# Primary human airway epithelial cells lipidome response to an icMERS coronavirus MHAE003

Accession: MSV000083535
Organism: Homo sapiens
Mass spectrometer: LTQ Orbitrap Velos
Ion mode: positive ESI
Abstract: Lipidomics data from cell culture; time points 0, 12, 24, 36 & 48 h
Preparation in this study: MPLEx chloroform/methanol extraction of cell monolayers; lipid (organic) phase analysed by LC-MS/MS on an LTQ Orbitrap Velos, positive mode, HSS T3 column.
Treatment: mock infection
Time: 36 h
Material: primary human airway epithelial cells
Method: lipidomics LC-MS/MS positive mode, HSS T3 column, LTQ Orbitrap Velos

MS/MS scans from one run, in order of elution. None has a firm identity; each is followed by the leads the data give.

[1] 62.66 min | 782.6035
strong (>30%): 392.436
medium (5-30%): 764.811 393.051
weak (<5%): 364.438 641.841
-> Likely the lipid PE 40:2 (C45H86NO8P, [M+H-H2O]+).

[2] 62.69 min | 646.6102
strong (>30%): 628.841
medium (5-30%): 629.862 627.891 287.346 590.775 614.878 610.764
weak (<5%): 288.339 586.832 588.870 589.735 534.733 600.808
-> Composition C42H80NO3+; not identified further. A better scan would help confirm this.

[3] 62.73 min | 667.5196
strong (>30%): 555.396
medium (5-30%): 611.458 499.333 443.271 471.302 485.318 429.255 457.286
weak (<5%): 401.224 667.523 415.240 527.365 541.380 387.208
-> Ion formula probably C43H72O3P+.
Peak assignments: 401.224 = C24H34O3P+; 429.255 = C26H38O3P+; 443.271 = C27H40O3P+; 457.286 = C28H42O3P+; 471.302 = C29H44O3P+; 485.318 = C30H46O3P+; 499.333 = C31H48O3P+; 555.396 = C35H56O3P+; 611.458 = C39H64O3P+; 667.523 = C43H72O3P+ precursor

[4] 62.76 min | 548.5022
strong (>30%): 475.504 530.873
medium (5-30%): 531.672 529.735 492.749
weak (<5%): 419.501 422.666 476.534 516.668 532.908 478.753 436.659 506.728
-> Ion formula probably C35H66NO3+. A better scan would help confirm this. Much of the strong signal is not assigned to this ion.

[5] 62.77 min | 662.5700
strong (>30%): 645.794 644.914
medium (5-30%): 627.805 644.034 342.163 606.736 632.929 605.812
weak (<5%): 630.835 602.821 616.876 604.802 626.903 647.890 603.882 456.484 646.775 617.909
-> Composition C41H76NO5+; not identified further. A better scan would help confirm this.

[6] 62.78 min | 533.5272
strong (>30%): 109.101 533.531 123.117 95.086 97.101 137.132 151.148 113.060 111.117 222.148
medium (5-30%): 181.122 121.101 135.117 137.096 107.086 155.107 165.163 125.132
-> Ion C36H69O2+, likely [M+H]+ of C36H68O2; structure open.
Peak assignments: 95.086 = C7H11+; 97.101 = C7H13+; 107.086 = C8H11+; 109.101 = C8H13+; 111.117 = C8H15+; 113.060 = C6H9O2+; 121.101 = C9H13+; 123.117 = C9H15+; 125.132 = C9H17+; 135.117 = C10H15+; 137.096 = C9H13O+; 137.132 = C10H17+; 151.148 = C11H19+; 155.107 = C9H15O2+; 165.163 = C12H21+; 181.122 = C11H17O2+; 533.531 = C36H69O2+ precursor

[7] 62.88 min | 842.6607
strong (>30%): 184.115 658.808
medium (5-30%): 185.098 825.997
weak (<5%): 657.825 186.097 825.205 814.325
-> Ion formula probably C48H93NO8P+. A better scan would help confirm this. Much of the strong signal is not assigned to this ion.

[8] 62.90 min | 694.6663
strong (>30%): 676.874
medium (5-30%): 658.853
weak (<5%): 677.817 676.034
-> Composition C44H88NO4+; not identified further. A better scan would help confirm this. Much of the strong signal is not assigned to this ion.

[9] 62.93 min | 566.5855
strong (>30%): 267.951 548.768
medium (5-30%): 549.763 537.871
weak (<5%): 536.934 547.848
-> Ion formula probably C37H76NO2+.

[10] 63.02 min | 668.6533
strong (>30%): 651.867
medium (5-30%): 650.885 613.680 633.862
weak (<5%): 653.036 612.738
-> Likely inorganic or metal-containing ion.

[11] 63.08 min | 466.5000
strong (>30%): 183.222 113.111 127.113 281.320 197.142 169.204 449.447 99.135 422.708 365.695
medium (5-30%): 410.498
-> Ion formula probably C31H64NO+. A better scan would help confirm this.

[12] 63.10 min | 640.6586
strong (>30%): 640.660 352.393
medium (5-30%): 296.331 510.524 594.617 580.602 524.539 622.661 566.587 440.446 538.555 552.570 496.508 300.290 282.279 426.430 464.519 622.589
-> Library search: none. Ranked ion formulas (unconfirmed): C41H86NO3+ (score 0.22, explains 90%). Mass differences fit C2H6O to 594.617.

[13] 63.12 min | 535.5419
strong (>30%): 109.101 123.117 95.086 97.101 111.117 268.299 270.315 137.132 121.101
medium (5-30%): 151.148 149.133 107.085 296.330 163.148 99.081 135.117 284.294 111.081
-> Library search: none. Ranked ion formulas (unconfirmed): C36H71O2+ (score 0.29, explains 78%). Low-mass fragments fit 151.148 C11H19+, 149.133 C11H17+, 137.132 C10H17+, 135.117 C10H15+, 123.117 C9H15+, 121.101 C9H13+, 111.117 C8H15+, 109.101 C8H13+, 107.085 C8H11+, 97.101 C7H13+, 95.086 C7H11+.

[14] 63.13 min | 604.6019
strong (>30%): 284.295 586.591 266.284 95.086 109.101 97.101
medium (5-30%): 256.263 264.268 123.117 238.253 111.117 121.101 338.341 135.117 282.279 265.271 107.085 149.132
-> Ion C40H78NO2+, likely [M+H-H2O]+ of C40H79NO3; structure open. Likely class: Sphingolipids.
Peak assignments: 95.086 = C7H11+; 97.101 = C7H13+; 107.085 = C8H11+; 109.101 = C8H13+; 111.117 = C8H15+; 121.101 = C9H13+; 123.117 = C9H15+; 135.117 = C10H15+; 149.132 = C11H17+; 238.253 = C16H32N+; 256.263 = C16H34NO+; 264.268 = C18H34N+; 266.284 = C18H36N+; 282.279 = C18H36NO+; 284.295 = C18H38NO+; 338.341 = C22H44NO+; 586.591 = C40H76NO+

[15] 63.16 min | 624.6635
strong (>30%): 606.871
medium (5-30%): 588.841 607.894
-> Likely inorganic or metal-containing ion. A better scan would help confirm this.

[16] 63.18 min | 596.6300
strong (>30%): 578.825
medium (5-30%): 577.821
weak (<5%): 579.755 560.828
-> Likely inorganic or metal-containing ion. A better scan would help confirm this.

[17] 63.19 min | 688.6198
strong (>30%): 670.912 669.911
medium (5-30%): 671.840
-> Likely inorganic or metal-containing ion. A better scan would help confirm this.

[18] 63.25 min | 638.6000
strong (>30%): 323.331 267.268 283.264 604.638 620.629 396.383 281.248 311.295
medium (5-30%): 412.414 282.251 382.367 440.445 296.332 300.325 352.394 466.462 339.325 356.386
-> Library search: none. No formula scored well.

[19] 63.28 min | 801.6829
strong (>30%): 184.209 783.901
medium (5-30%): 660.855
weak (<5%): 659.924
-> Ion formula probably C46H94N2O6P+. Much of the strong signal is not assigned to this ion.

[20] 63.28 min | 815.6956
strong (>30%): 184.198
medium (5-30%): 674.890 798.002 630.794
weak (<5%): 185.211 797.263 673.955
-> Ion formula probably C47H96N2O6P+. A better scan would help confirm this. Much of the strong signal is not assigned to this ion.

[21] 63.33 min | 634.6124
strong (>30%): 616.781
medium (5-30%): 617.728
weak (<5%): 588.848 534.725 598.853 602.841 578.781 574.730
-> Composition C41H80NO3+; not identified further. A better scan would help confirm this.

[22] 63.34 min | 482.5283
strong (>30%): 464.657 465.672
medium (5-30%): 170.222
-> Composition C32H68NO+; not identified further. A better scan would help confirm this.

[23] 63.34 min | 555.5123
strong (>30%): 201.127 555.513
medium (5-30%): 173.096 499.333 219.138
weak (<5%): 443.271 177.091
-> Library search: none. Ranked ion formulas (unconfirmed): C38H67O2+ (score 0.83, explains 83%). Assuming C38H67O2+: peaks explained: 219.138 C14H19O2+, 201.127 C14H17O+, 173.096 C12H13O+.

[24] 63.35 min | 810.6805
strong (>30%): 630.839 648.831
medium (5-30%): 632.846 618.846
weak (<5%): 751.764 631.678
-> Composition C48H92NO8+; not identified further. A better scan would help confirm this. Much of the strong signal is not assigned to this ion.

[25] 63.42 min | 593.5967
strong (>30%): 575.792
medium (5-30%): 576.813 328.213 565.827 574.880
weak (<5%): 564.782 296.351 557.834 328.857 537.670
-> Composition C38H77N2O2+; not identified further. A better scan would help confirm this.
